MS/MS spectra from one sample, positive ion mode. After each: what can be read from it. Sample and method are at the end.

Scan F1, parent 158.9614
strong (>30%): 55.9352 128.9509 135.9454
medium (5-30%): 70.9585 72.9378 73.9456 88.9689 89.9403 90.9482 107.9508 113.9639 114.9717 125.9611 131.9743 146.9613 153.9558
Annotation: Reads as inorganic or metal-containing ion. Retention time: 0.1 min.

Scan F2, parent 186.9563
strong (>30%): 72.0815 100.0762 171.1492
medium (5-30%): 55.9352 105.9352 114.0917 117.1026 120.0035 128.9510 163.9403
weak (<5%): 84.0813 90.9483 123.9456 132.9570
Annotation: Reads as inorganic or metal-containing ion. A better scan would help confirm this. Retention time: 0.2 min.

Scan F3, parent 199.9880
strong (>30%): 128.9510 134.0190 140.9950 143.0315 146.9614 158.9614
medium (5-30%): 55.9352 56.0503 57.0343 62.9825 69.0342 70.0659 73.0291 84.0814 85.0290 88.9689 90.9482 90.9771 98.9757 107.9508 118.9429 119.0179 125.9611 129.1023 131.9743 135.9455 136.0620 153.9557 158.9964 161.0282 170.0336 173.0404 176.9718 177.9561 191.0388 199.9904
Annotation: Reads as inorganic or metal-containing ion. A better scan would help confirm this. Retention time: 0.2 min.

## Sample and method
Species: Homo sapiens
Mass spectrometer: Q Exactive
Study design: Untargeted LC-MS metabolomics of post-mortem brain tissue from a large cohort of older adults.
Sample metadata: material: brain tissue
Data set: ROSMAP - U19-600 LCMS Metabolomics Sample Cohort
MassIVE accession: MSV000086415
